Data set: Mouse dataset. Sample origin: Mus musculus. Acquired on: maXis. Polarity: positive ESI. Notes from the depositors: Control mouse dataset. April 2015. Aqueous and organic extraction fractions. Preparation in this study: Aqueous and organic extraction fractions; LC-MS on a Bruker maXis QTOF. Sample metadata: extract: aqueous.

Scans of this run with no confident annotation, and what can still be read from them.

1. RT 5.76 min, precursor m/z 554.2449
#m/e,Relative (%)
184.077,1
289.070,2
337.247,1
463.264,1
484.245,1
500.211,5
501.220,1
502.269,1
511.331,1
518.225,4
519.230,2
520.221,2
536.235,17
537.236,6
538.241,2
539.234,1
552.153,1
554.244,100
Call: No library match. No confident formula. Neutral losses: H2O to 536.235, 2 H2O to 518.225, 3 H2O to 500.211.

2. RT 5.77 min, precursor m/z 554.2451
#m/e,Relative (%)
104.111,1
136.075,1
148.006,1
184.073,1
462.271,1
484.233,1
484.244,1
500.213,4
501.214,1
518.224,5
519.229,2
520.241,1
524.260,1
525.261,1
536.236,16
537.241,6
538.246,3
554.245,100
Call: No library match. No confident formula. Neutral losses: H2O to 536.236, 2 H2O to 518.224, 3 H2O to 500.213.

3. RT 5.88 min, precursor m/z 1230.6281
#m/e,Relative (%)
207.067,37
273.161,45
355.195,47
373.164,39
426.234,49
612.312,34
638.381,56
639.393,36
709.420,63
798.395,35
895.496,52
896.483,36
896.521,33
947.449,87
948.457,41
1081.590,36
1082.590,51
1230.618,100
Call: Ion formula probably C55H88N15O15S+. (p = 0.53)

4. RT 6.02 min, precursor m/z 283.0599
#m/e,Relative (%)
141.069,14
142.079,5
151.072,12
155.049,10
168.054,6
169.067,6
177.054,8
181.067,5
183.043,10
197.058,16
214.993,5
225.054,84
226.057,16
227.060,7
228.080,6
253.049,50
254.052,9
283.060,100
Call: C16H11O5+; most likely C16H10O5 as [M+H]+. No structure assigned. Class: Isoflavonoids. (p = 0.87).
Candidates for C16H10O5 [M+H]+, with the chance of each: Pseudobaptigenin, O=c1c(-c2ccc3c(c2)OCO3)coc2cc(O)ccc12 (27%); 3-(benzo[d][1,3]dioxol-5-yl)-7-hydroxy-2H-chromen-2-one, O=c1oc2cc(O)ccc2cc1-c1ccc2c(c1)OCO2 (4%); other (69%)
Peak assignments: 283.060 C16H11O5+ (precursor); 253.049 C15H9O4+; 225.054 C14H9O3+; 197.058 C13H9O2+; 183.043 C12H7O2+; 155.049 C11H7O+

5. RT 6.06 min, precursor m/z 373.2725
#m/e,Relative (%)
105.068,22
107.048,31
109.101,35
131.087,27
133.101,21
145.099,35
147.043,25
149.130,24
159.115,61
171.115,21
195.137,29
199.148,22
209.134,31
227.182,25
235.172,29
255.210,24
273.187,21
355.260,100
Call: Ion formula C24H37O3+; adduct and structure open. A better scan would help confirm this. Some main peaks are unassigned, so the spectrum may be mixed.

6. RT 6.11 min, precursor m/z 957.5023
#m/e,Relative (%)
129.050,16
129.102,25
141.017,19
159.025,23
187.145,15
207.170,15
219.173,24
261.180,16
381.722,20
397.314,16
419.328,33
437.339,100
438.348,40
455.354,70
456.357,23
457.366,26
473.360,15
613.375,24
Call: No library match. No confident formula.

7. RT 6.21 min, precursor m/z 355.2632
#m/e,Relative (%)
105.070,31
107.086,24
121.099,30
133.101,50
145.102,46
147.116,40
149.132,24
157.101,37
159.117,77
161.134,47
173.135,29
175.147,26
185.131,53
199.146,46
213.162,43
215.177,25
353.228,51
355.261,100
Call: Ion formula C24H35O2+; adduct and structure open. May be an in-source fragment.

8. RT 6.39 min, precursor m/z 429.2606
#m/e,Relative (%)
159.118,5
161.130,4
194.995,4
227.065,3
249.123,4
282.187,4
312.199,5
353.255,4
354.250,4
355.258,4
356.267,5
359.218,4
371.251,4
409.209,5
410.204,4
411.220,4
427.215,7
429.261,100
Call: Ion formula C24H38NaO5+; adduct and structure open. A better scan would help confirm this.

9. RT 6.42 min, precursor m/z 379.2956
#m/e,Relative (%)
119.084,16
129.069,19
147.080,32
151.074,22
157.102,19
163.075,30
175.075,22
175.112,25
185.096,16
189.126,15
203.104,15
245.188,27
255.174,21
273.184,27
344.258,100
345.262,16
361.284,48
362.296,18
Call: C22H39N2O3+; most likely C22H38N2O3 as [M+H]+. No structure assigned. A better scan would help confirm this. (p = 0.73).
Peak assignments: 361.284 C22H37N2O2+; 344.258 C22H34NO2+; 245.188 C17H25O+; 189.126 C13H17O+; 185.096 C13H13O+; 175.112 C12H15O+; 175.075 C11H11O2+; 163.075 C10H11O2+; 147.080 C10H11O+; 129.069 C10H9+

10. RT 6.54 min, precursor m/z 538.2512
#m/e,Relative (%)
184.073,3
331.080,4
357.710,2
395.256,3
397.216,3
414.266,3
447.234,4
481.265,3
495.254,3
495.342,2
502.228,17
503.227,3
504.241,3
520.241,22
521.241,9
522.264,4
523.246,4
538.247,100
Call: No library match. No confident formula. Neutral losses: H2O to 520.241, 2 H2O to 502.228.

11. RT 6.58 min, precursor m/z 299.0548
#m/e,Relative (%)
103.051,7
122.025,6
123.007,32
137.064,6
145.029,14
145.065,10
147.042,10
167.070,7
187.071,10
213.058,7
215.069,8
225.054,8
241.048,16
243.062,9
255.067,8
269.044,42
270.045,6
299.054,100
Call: Ion formula probably C16H11O6+.

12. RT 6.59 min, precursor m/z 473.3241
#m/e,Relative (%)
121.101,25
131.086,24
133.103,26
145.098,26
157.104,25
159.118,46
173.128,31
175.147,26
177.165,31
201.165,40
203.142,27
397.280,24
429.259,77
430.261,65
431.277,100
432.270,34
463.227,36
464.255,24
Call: Ion formula probably C29H45O5+. Some main peaks are unassigned, so the spectrum may be mixed.

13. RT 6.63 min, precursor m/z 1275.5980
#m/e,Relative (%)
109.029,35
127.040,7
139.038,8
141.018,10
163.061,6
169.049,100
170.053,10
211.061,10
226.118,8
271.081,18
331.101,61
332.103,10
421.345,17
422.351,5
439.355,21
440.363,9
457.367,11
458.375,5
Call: [M+H]+ of C61H94O28; probably Soyasaponin Af, CC(=O)OCC1OC(OC2C(O)COC(OC3C(O)C(C)(C)CC4C5=CCC6C7(C)CCC(OC8OC(C(=O)O)C(O)C(O)C8OC8OC(CO)C(O)C(O)C8O)C(C)(CO)C7CCC6(C)C5(C)CCC43C)C2O)C(OC(C)=O)C(OC(C)=O)C1OC(C)=O or a near isomer. (p = 0.77).
Candidates for C61H94O28 [M+H]+, with the chance of each: Soyasaponin Af, CC(=O)OCC1OC(OC2C(O)COC(OC3C(O)C(C)(C)CC4C5=CCC6C7(C)CCC(OC8OC(C(=O)O)C(O)C(O)C8OC8OC(CO)C(O)C(O)C8O)C(C)(CO)C7CCC6(C)C5(C)CCC43C)C2O)C(OC(C)=O)C(OC(C)=O)C1OC(C)=O (77%); other (23%)
Peak assignments: 457.367 C30H49O3+; 439.355 C30H47O2+; 421.345 C30H45O+; 331.101 C14H19O9+; 271.081 C12H15O7+; 211.061 C10H11O5+; 169.049 C8H9O4+; 163.061 C6H11O5+; 141.018 C6H5O4+; 139.038 C7H7O3+; 127.040 C6H7O3+; 109.029 C6H5O2+

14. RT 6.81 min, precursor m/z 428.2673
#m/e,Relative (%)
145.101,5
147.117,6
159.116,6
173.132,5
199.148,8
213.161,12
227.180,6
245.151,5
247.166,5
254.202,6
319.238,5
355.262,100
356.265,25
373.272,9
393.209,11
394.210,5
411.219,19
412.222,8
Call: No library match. No confident formula. Low-mass fragments fit 159.116 C12H15+, 147.117 C11H15+, 145.101 C11H13+.

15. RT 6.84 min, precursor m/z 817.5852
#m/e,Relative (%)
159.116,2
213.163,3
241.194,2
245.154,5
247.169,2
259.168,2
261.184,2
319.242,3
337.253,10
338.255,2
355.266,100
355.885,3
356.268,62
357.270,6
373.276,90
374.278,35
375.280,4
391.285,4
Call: Ion formula probably C48H81O10+. A better scan would help confirm this.
